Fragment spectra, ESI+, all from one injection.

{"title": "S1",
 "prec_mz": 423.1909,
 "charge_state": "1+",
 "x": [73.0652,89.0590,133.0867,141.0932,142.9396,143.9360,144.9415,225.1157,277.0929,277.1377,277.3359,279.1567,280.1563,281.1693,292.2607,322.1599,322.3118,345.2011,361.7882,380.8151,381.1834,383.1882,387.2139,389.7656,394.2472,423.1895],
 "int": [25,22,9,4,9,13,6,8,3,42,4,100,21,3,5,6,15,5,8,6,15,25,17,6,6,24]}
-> Neutral losses: HCl to 387.2139. Small ions: 133.0867 C6H13O3+, 89.0590 C4H9O2+, 73.0652 C4H9O+. No confident formula. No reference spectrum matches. Elutes at 3.3 min.

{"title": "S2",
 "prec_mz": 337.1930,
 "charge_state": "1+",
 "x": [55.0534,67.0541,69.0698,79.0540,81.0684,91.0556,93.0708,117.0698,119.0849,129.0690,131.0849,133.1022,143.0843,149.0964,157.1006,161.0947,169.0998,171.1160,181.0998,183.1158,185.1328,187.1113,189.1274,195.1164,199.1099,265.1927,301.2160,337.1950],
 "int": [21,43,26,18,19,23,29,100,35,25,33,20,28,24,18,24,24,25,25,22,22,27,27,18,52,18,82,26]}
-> Neutral losses: HCl to 301.2160. Small ions: 171.1160 C13H15+, 157.1006 C12H13+, 149.0964 C10H13O+, 131.0849 C10H11+, 129.0690 C10H9+, 119.0849 C9H11+, 117.0698 C9H9+, 79.0540 C6H7+, 69.0698 C5H9+, 67.0541 C5H7+, 55.0534 C4H7+. No confident formula. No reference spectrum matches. Elutes at 2.1 min.

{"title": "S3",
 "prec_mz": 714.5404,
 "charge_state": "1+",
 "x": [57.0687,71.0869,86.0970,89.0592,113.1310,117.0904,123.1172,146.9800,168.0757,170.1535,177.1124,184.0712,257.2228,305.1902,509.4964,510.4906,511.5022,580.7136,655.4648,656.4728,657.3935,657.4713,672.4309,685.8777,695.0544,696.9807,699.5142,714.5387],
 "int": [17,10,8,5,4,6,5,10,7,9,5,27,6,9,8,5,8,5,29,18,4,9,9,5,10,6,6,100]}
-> Best ion formula, uncertain: C38H78NNaO7P+. Class: Glycerophospholipids. Elutes at 7.2 min.
Peak assignments: 86.0970 C5H12N+; 117.0904 C6H13O2+; 123.1172 C9H15+; 170.1535 C10H20NO+; 509.4964 C36H63N+•; 510.4906 C32H64NO3+; 655.4648 C35H69NaO7P+ loss of C3H9N; 714.5387 C38H78NNaO7P+ (precursor)

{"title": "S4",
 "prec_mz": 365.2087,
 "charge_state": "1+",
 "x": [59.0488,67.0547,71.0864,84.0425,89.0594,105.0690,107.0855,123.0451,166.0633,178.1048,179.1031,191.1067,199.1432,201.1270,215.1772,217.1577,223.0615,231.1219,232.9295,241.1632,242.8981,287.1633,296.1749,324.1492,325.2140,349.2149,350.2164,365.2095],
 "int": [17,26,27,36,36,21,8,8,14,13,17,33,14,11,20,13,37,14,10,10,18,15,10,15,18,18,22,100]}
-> Small ions: 107.0855 C8H11+, 105.0690 C8H9+, 89.0594 C4H9O2+, 67.0547 C5H7+, 59.0488 C3H7O+. No confident formula. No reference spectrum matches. Elutes at 3.7 min.

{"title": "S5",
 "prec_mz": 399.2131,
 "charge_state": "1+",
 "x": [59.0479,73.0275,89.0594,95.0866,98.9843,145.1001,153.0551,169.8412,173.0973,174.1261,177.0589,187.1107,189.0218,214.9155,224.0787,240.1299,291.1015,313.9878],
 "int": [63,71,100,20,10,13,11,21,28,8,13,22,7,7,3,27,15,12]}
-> Small ions: 153.0551 C8H9O3+, 89.0594 C4H9O2+, 73.0275 C3H5O2+. No confident formula. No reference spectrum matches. Elutes at 3.3 min.

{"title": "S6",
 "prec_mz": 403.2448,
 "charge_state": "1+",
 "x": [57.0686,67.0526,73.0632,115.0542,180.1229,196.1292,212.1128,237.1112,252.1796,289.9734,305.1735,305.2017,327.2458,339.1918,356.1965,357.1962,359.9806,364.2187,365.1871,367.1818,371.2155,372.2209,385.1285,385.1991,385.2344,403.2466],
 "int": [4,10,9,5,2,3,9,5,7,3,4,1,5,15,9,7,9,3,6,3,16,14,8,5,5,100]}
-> Best ion formula, uncertain: C22H36NaO5+. Elutes at 4.0 min.

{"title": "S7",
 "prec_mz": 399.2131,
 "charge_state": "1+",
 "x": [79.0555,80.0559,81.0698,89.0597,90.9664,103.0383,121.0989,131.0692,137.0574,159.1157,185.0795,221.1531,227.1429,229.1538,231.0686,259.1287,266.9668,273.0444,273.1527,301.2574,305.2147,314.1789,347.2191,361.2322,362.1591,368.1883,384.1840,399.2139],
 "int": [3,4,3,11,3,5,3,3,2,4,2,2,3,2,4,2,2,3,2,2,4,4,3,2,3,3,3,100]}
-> Small ions: 103.0383 C4H7O3+, 89.0597 C4H9O2+, 81.0698 C6H9+. No confident formula. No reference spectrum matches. Elutes at 2.1 min.

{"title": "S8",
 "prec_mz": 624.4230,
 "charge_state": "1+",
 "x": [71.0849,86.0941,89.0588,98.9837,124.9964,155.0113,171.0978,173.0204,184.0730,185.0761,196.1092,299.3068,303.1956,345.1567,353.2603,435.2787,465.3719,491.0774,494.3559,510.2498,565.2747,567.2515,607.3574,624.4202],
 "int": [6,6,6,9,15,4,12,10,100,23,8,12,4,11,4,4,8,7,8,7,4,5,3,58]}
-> Tentatively the lipid PC 23:0;O (C31H62NO9P, [M+H]+). Elutes at 5.2 min.
Peak assignments: 71.0849 C5H11+; 98.9837 H4O4P+; 173.0204 C3H10O6P+; 184.0730 C5H15NO4P+; 196.1092 C7H19NO3P+; 465.3719 C25H54O5P+; 624.4202 C31H63NO9P+ (precursor)

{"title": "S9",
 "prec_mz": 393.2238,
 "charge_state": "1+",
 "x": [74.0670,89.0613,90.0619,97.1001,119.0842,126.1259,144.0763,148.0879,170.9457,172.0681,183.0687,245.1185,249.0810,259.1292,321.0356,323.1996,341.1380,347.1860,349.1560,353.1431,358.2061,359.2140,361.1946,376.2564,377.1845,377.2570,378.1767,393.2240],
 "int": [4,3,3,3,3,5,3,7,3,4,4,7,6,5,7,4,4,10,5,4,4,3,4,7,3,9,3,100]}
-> Small ions: 144.0763 C5H10N3O2+. No confident formula. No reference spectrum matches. Elutes at 1.9 min.

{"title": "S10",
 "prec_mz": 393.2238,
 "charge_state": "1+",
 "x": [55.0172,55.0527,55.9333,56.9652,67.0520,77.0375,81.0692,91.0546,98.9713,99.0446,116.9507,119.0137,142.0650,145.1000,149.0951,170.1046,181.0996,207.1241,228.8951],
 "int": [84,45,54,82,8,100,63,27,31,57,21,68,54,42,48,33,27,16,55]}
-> Small ions: 142.0650 C10H8N+, 99.0446 C5H7O2+, 91.0546 C7H7+, 81.0692 C6H9+, 55.0172 C3H3O+. No confident formula. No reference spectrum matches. Elutes at 2.3 min.

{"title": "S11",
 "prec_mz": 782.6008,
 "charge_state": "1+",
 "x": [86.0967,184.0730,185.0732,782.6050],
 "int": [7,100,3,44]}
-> Best ion formula, uncertain: C45H85NO7P+. Elutes at 9.0 min.
Peak assignments: 86.0967 C5H12N+; 184.0730 C5H15NO4P+; 782.6050 C45H85NO7P+ (precursor)

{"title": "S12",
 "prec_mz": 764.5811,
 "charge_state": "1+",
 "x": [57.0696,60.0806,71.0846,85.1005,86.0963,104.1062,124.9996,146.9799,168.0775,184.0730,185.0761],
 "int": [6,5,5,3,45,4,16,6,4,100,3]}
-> Tentatively the lipid PC 33:0;O (C41H82NO9P, [M+H]+). Elutes at 8.0 min.
Peak assignments: 57.0696 C4H9+; 60.0806 C3H10N+; 71.0846 C5H11+; 86.0963 C5H12N+; 124.9996 C2H6O4P+; 184.0730 C5H15NO4P+

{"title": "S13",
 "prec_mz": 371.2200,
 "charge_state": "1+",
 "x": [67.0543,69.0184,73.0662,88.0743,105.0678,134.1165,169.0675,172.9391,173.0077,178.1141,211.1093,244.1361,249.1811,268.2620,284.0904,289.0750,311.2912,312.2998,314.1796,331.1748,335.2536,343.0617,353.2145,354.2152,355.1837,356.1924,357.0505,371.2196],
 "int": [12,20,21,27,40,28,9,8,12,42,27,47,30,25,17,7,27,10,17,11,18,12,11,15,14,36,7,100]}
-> Ion formula C21H32NaO4+; adduct and structure open. Another ion of the same compound would help confirm this. Elutes at 2.9 min.

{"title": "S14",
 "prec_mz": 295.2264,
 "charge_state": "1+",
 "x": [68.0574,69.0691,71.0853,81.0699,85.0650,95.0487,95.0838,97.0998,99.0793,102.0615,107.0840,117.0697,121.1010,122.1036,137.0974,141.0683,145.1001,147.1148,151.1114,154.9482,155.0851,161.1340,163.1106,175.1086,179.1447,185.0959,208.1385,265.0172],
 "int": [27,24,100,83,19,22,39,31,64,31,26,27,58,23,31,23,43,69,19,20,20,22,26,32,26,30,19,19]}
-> Ion formula C18H31O3+; adduct and structure open. Elutes at 3.6 min.

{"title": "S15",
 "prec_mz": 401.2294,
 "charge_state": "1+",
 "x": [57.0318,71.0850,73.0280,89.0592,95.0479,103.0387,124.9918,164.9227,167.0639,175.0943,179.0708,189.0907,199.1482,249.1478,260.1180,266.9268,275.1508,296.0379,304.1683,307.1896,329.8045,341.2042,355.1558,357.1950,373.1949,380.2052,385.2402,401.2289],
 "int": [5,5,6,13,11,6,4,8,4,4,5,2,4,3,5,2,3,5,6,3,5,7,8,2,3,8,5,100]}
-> Small ions: 103.0387 C4H7O3+, 89.0592 C4H9O2+, 73.0280 C3H5O2+, 71.0850 C5H11+. No confident formula. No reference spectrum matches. Elutes at 3.6 min.

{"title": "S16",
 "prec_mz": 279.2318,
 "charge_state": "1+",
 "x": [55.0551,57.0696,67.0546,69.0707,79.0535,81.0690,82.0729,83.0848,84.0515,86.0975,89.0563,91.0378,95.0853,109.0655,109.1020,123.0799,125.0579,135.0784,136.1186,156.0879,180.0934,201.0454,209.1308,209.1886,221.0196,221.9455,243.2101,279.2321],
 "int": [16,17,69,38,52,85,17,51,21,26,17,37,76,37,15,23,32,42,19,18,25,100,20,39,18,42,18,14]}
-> Neutral losses: 2 H2O to 243.2101. Small ions: 109.1020 C8H13+, 109.0655 C7H9O+, 95.0853 C7H11+, 83.0848 C6H11+, 81.0690 C6H9+, 79.0535 C6H7+, 69.0707 C5H9+, 67.0546 C5H7+, 57.0696 C4H9+. No confident formula. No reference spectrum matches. Elutes at 2.9 min.

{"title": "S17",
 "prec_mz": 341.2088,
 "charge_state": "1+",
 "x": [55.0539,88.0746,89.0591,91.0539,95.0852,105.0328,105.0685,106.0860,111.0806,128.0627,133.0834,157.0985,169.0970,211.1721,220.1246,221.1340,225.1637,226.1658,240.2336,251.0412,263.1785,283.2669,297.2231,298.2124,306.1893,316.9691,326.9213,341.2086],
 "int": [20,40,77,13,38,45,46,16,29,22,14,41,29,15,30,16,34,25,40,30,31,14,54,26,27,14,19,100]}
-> Best ion formula, uncertain: C20H30NaO3+. Elutes at 3.8 min.

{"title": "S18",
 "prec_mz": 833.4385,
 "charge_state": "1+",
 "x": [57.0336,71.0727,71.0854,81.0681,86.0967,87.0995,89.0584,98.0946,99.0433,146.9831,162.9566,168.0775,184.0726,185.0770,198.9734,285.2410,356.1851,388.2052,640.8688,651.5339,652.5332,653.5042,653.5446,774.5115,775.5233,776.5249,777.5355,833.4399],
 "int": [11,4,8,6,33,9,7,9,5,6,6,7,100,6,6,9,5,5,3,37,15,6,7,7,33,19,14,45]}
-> Small ions: 86.0967 C5H12N+, 71.0854 C5H11+, 57.0336 C3H5O+. No confident formula. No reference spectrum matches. Elutes at 7.0 min.

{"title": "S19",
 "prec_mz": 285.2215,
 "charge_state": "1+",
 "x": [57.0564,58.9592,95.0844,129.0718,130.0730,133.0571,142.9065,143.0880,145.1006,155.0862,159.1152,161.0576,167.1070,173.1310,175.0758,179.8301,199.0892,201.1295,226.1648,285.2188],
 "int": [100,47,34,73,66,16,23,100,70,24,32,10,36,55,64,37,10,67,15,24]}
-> Ion formula C20H29O+; adduct and structure open. Another ion of the same compound would help confirm this. Much of the strong signal is not assigned to this ion. Elutes at 3.4 min.

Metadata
Species: Tunicata
Mass spectrometer: 6545 Q-TOF LC/MS
Preparation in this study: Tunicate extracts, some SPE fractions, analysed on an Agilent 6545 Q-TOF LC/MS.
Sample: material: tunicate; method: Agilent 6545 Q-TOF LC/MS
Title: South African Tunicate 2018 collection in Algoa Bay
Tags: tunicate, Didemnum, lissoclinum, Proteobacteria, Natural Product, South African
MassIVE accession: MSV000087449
